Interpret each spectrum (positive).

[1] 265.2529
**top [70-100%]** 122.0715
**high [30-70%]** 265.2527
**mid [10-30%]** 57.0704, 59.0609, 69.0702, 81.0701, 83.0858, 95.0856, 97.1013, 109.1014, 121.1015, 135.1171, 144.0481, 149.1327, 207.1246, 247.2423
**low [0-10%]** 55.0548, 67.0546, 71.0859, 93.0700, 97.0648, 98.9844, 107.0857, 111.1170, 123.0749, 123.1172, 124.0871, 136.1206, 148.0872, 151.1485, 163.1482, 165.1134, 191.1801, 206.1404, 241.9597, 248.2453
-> The ion is C18H33O+. Estimated probability 1.00. RT 5.9 min.
Assigned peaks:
- 55.0548 C4H7+
- 57.0704 C4H9+
- 67.0546 C5H7+
- 69.0702 C5H9+
- 71.0859 C5H11+
- 81.0701 C6H9+
- 83.0858 C6H11+
- 93.0700 C7H9+
- 95.0856 C7H11+
- 97.0648 C6H9O+
- 97.1013 C7H13+
- 107.0857 C8H11+
- 109.1014 C8H13+
- 111.1170 C8H15+
- 121.1015 C9H13+
- 123.1172 C9H15+
- 135.1171 C10H15+
- 149.1327 C11H17+
- 151.1485 C11H19+
- 163.1482 C12H19+
- 191.1801 C14H23+ (C4H10O lost)
- 247.2423 C18H31+ (H2O lost)
- 265.2527 precursor

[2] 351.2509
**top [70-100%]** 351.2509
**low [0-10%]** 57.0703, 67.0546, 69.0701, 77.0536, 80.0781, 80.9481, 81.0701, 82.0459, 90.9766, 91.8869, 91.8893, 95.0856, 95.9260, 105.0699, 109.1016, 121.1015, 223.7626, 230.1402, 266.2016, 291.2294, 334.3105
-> Ion formula probably C19H36NaO4+. This scan alone may not settle the call. RT 5.9 min.

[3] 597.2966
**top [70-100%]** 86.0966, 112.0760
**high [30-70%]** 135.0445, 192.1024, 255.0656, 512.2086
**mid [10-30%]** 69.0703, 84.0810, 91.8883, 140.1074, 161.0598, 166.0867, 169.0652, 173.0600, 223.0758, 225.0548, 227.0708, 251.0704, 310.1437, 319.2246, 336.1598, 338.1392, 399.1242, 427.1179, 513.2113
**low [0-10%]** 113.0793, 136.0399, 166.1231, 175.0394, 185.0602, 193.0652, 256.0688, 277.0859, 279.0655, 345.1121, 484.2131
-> [M+H]+ of C36H40N2O6; a weak lead is O=C(C1C(C=CC=Cc2ccc3c(c2)OCO3)C(C=Cc2ccc3c(c2)OCO3)C1C(=O)N1CCCCC1)N1CCCCC1 or something close to it. Estimated probability 0.52. RT 5.8 min.
Assigned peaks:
- 69.0703 C5H9+
- 84.0810 C5H10N+
- 86.0966 C5H12N+
- 112.0760 C6H10NO+
- 135.0445 C8H7O2+
- 136.0399 C7H6NO2+
- 140.1074 C8H14NO+
- 161.0598 C10H9O2+
- 166.0867 C9H12NO2+
- 166.1231 C10H16NO+
- 169.0652 C12H9O+
- 173.0600 C11H9O2+
- 175.0394 C10H7O3+
- 185.0602 C12H9O2+
- 192.1024 C11H14NO2+
- 193.0652 C14H9O+
- 223.0758 C15H11O2+
- 225.0548 C14H9O3+
- 227.0708 C14H11O3+
- 251.0704 C16H11O3+
- 255.0656 C15H11O4+
- 277.0859 C18H13O3+
- 279.0655 C17H11O4+
- 310.1437 C19H20NO3+
- 336.1598 C21H22NO3+
- 338.1392 C20H20NO4+
- 345.1121 C22H17O4+
- 399.1242 C25H19O5+
- 427.1179 C26H19O6+
- 484.2131 C30H30NO5+
- 512.2086 C31H30NO6+ (C5H11N lost)
Structure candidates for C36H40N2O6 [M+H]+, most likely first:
- O=C(C1C(C=CC=Cc2ccc3c(c2)OCO3)C(C=Cc2ccc3c(c2)OCO3)C1C(=O)N1CCCCC1)N1CCCCC1 19%
- O=C(C1C=CC(C=Cc2ccc3c(c2)OCO3)C(C=Cc2ccc3c(c2)OCO3)C1C(=O)N1CCCCC1)N1CCCCC1 5%
- other 76%

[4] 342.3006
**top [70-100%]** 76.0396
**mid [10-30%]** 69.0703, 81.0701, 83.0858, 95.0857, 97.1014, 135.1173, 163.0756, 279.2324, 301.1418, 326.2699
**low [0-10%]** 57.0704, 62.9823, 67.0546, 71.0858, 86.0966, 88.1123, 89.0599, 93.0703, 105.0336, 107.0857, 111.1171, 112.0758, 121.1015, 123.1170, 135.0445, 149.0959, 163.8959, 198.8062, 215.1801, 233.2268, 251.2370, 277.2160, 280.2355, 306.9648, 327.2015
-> [M+H]+ of C20H39NO3; a weak lead is N-octadecanoyl-glycine, CCCCCCCCCCCCCCCCCC(=O)NCC(=O)O or something close to it. Estimated probability 0.69. RT 5.8 min.
Assigned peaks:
- 57.0704 C4H9+
- 67.0546 C5H7+
- 69.0703 C5H9+
- 71.0858 C5H11+
- 76.0396 C2H6NO2+
- 81.0701 C6H9+
- 83.0858 C6H11+
- 86.0966 C5H12N+
- 88.1123 C5H14N+
- 93.0703 C7H9+
- 95.0857 C7H11+
- 97.1014 C7H13+
- 105.0336 C7H5O+
- 107.0857 C8H11+
- 111.1171 C8H15+
- 112.0758 C6H10NO+
- 121.1015 C9H13+
- 123.1170 C9H15+
- 135.1173 C10H15+
- 149.0959 C10H13O+
- 233.2268 C17H29+
- 251.2370 C17H31O+ (C3H9NO2 lost)
- 279.2324 C18H31O2+ (C2H9NO lost)
- 326.2699 C19H36NO3+ (CH4 lost)
Structure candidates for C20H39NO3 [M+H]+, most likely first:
- N-octadecanoyl-glycine, CCCCCCCCCCCCCCCCCC(=O)NCC(=O)O 69%
- other 31%

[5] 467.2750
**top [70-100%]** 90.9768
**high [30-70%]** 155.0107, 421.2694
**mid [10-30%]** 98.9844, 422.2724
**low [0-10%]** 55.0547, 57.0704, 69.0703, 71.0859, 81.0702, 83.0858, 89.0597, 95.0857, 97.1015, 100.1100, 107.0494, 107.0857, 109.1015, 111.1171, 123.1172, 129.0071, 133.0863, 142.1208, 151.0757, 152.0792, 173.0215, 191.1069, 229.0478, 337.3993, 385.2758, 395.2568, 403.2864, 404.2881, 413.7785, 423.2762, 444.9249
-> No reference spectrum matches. Formula: undetermined. Mass differences fit CH2O2 to 421.2694. Low-mass fragments fit 151.0757 C9H11O2+. RT 5.7 min.

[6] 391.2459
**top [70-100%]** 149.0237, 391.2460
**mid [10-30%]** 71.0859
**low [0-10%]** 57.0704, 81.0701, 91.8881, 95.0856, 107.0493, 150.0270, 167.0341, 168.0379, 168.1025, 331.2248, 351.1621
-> C21H36NaO5+; most likely C21H36O5 as [M+Na]+. No structure assigned. This scan alone may not settle the call. Estimated probability 0.86. RT 5.8 min.
Assigned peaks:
- 57.0704 C4H9+
- 71.0859 C5H11+
- 149.0237 C8H5O3+
- 167.0341 C8H7O4+
- 331.2248 C19H32NaO3+ (C2H4O2 lost)
- 391.2460 precursor
Structure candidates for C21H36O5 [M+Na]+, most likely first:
- 1,2r-diacetoxy-4r-hydroxy-n-heptadeca-16-yne, C#CCCCCCCCCCCCC(O)CC(COC(C)=O)OC(C)=O 8%
- [(2R,4R)-2-acetyloxy-1-hydroxyheptadec-16-yn-4-yl] acetate, C#CCCCCCCCCCCCC(CC(CO)OC(C)=O)OC(C)=O 8%
- 1,4r-diacetoxy-2r-hydroxy-n-heptadec-16-yne, C#CCCCCCCCCCCCC(CC(O)COC(C)=O)OC(C)=O 3%
- other 81%

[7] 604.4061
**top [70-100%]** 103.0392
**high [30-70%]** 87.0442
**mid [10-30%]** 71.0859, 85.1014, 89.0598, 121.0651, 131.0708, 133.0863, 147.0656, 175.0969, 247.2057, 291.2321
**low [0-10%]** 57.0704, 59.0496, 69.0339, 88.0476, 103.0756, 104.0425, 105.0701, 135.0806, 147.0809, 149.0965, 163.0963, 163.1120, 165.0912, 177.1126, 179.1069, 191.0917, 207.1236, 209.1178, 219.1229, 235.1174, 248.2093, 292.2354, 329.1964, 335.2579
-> [M+NH4]+ of C31H54O10; a weak lead is CCCCCCCCCc1ccc(OCCOCCOCCOCCOCCOCCOCCOCC(=O)O)cc1 or something close to it. Likely class: Phenol ethers. Estimated probability 0.52. RT 5.8 min.
Assigned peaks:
- 57.0704 C4H9+
- 59.0496 C3H7O+
- 71.0859 C5H11+
- 85.1014 C6H13+
- 87.0442 C4H7O2+
- 89.0598 C4H9O2+
- 103.0392 C4H7O3+
- 121.0651 C8H9O+
- 131.0708 C6H11O3+
- 133.0863 C6H13O3+
- 135.0806 C9H11O+
- 147.0656 C6H11O4+
- 147.0809 C10H11O+
- 165.0912 C10H13O2+
- 175.0969 C8H15O4+
- 209.1178 C12H17O3+
- 247.2057 C17H27O+
- 291.2321 C19H31O2+
Structure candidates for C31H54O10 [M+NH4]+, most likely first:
- CCCCCCCCCc1ccc(OCCOCCOCCOCCOCCOCCOCCOCC(=O)O)cc1 39%
- CCC(C)CCC(CC)c1ccc(OCCOCCOCCOCCOCCOCCOCCOCC(=O)O)cc1 5%
- CCCCCCC(C)(C)c1ccc(OCCOCCOCCOCCOCCOCCOCCOCC(=O)O)cc1 (in silico) 3%
- other 53%

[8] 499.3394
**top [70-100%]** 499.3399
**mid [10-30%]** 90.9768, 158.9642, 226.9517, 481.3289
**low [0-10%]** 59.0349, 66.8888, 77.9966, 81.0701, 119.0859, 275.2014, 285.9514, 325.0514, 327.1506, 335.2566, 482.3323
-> C29H48NaO5+; most likely C29H48O5 as [M+Na]+. No structure assigned. RT 5.9 min.

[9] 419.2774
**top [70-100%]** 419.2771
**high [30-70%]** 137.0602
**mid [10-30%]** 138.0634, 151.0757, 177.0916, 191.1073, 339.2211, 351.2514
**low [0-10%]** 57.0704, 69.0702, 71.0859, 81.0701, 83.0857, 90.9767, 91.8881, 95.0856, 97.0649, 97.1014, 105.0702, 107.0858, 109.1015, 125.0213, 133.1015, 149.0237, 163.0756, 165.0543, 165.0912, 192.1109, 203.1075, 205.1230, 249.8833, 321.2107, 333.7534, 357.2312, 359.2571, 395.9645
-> Ion formula probably C23H40NaO5+. This scan alone may not settle the call. Estimated probability 0.76. RT 5.9 min.
Assigned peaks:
- 57.0704 C4H9+
- 69.0702 C5H9+
- 71.0859 C5H11+
- 81.0701 C6H9+
- 83.0857 C6H11+
- 95.0856 C7H11+
- 97.0649 C6H9O+
- 97.1014 C7H13+
- 105.0702 C8H9+
- 107.0858 C8H11+
- 109.1015 C8H13+
- 125.0213 C4H6NaO3+
- 133.1015 C10H13+
- 137.0602 C8H9O2+
- 149.0237 C8H5O3+
- 151.0757 C9H11O2+
- 163.0756 C10H11O2+
- 165.0543 C9H9O3+
- 165.0912 C10H13O2+
- 177.0916 C11H13O2+
- 191.1073 C12H15O2+
- 203.1075 C13H15O2+
- 205.1230 C13H17O2+
- 351.2514 C19H36NaO4+ (C4H4O lost)
- 359.2571 C21H36NaO3+ (C2H4O2 lost)
- 419.2771 precursor

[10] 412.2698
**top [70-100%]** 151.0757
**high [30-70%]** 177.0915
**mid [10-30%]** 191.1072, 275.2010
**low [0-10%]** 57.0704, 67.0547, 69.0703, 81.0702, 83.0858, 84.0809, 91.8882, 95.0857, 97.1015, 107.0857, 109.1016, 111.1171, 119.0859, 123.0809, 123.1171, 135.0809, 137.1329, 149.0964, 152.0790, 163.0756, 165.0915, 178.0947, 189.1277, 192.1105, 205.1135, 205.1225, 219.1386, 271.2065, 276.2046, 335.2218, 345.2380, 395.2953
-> Likely CCCCCC(CC(CCc1ccc(OC)c(OC)c1)OC(C)=O)OC(C)=O or a close isomer (C22H34O6, [M+NH4]+). Estimated probability 0.74. RT 5.8 min.
Assigned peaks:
- 69.0703 C5H9+
- 81.0702 C6H9+
- 95.0857 C7H11+
- 151.0757 C9H11O2+
- 177.0915 C11H13O2+
- 191.1072 C12H15O2+
- 205.1225 C13H17O2+
- 275.2010 C18H27O2+
Structure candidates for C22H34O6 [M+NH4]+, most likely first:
- CCCCCC(CC(CCc1ccc(OC)c(OC)c1)OC(C)=O)OC(C)=O 74%
- other 26%

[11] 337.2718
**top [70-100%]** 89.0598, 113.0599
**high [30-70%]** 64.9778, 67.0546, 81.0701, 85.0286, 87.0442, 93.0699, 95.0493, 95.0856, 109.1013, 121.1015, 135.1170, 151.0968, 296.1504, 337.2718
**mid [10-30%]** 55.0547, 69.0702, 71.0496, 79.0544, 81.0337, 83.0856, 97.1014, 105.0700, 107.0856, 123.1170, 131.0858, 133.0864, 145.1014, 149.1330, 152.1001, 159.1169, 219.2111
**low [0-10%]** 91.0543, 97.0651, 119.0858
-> Ion formula probably C19H38NaO3+. This scan alone may not settle the call. Estimated probability 0.71. RT 6.0 min.
Assigned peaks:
- 55.0547 C4H7+
- 67.0546 C5H7+
- 69.0702 C5H9+
- 71.0496 C4H7O+
- 79.0544 C6H7+
- 81.0337 C5H5O+
- 81.0701 C6H9+
- 83.0856 C6H11+
- 85.0286 C4H5O2+
- 87.0442 C4H7O2+
- 91.0543 C7H7+
- 93.0699 C7H9+
- 95.0493 C6H7O+
- 95.0856 C7H11+
- 97.0651 C6H9O+
- 97.1014 C7H13+
- 105.0700 C8H9+
- 107.0856 C8H11+
- 109.1013 C8H13+
- 113.0599 C6H9O2+
- 119.0858 C9H11+
- 121.1015 C9H13+
- 123.1170 C9H15+
- 135.1170 C10H15+
- 149.1330 C11H17+
- 219.2111 C16H27+
- 337.2718 precursor

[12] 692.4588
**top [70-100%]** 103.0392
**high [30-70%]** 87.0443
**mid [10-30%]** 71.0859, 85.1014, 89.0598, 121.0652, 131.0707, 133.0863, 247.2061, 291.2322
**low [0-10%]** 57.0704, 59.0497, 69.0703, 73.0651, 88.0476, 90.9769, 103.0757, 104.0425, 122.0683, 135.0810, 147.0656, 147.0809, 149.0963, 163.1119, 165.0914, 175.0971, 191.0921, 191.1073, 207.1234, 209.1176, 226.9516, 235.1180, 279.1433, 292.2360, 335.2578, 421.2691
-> [M+NH4]+ of C35H62O12; a weak lead is CCCCCCCCCc1ccc(OCCOCCOCCOCCOCCOCCOCCOCCOCCOCC(=O)O)cc1 or something close to it. Estimated probability 0.53. RT 5.8 min.
Assigned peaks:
- 57.0704 C4H9+
- 59.0497 C3H7O+
- 71.0859 C5H11+
- 85.1014 C6H13+
- 87.0443 C4H7O2+
- 89.0598 C4H9O2+
- 103.0392 C4H7O3+
- 103.0757 C5H11O2+
- 121.0652 C8H9O+
- 131.0707 C6H11O3+
- 133.0863 C6H13O3+
- 147.0656 C6H11O4+
- 147.0809 C10H11O+
- 165.0914 C10H13O2+
- 175.0971 C8H15O4+
- 247.2061 C17H27O+
- 291.2322 C19H31O2+
Structure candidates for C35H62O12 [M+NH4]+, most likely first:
- CCCCCCCCCc1ccc(OCCOCCOCCOCCOCCOCCOCCOCCOCCOCC(=O)O)cc1 42%
- CCC(C)CCC(CC)c1ccc(OCCOCCOCCOCCOCCOCCOCCOCCOCCOCC(=O)O)cc1 6%
- other 52%

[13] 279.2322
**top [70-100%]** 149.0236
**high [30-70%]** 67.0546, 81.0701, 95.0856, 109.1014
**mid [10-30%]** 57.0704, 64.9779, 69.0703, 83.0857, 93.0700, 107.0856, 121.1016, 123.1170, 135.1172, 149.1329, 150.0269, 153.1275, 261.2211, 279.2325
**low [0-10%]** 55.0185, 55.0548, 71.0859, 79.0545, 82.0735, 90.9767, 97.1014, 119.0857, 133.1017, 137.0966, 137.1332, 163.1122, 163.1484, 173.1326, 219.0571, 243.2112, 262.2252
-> The ion is C18H31O2+. Estimated probability 1.00. RT 5.9 min.
Assigned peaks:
- 55.0185 C3H3O+
- 55.0548 C4H7+
- 57.0704 C4H9+
- 67.0546 C5H7+
- 69.0703 C5H9+
- 71.0859 C5H11+
- 79.0545 C6H7+
- 81.0701 C6H9+
- 83.0857 C6H11+
- 93.0700 C7H9+
- 95.0856 C7H11+
- 97.1014 C7H13+
- 107.0856 C8H11+
- 109.1014 C8H13+
- 119.0857 C9H11+
- 121.1016 C9H13+
- 123.1170 C9H15+
- 133.1017 C10H13+
- 135.1172 C10H15+
- 137.0966 C9H13O+
- 137.1332 C10H17+
- 149.1329 C11H17+
- 153.1275 C10H17O+
- 163.1122 C11H15O+
- 163.1484 C12H19+
- 243.2112 C18H27+ (2 H2O lost)
- 261.2211 C18H29O+ (H2O lost)
- 279.2325 precursor

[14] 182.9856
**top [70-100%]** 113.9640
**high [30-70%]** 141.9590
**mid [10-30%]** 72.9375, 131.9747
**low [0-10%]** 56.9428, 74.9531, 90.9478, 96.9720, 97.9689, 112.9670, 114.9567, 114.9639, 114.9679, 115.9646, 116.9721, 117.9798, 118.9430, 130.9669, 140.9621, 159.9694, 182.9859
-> Reads as inorganic or metal-containing ion. Estimated probability 0.80. RT 5.9 min.

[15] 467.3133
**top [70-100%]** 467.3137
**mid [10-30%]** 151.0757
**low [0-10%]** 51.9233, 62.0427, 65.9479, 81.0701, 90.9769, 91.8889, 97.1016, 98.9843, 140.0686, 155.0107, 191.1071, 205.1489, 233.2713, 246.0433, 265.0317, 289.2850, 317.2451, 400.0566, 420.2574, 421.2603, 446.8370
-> Ion formula probably C28H44NaO4+. This scan alone may not settle the call. RT 5.9 min.

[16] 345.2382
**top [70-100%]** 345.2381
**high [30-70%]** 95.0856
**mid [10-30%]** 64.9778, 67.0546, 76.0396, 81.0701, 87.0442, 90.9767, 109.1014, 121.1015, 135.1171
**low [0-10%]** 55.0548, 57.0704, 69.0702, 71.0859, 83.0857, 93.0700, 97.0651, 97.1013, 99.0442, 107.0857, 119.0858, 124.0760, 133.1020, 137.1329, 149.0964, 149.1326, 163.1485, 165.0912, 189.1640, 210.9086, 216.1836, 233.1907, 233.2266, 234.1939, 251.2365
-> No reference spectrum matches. Tentative formulas, best first: C17H33N2O5+ (score 0.17, explains 85%). Low-mass fragments fit 163.1485 C12H19+, 149.1326 C11H17+, 137.1329 C10H17+, 135.1171 C10H15+, 133.1020 C10H13+, 124.0760 C7H10NO+, 121.1015 C9H13+, 119.0858 C9H11+, 109.1014 C8H13+, 107.0857 C8H11+, 99.0442 C5H7O2+, 97.1013 C7H13+, 97.0651 C6H9O+, 95.0856 C7H11+, 93.0700 C7H9+, 87.0442 C4H7O2+, 83.0857 C6H11+, 81.0701 C6H9+, 76.0396 C2H6NO2+, 71.0859 C5H11+, 69.0702 C5H9+, 67.0546 C5H7+, 57.0704 C4H9+, 55.0548 C4H7+. RT 5.8 min.

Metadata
Organism: Homo sapiens
Mass spectrometer: Q Exactive
Material: feces
Method: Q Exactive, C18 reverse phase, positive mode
Material form: aqueous
Extract: methanol-water (1:1)
Treatment: vegan diet
Project: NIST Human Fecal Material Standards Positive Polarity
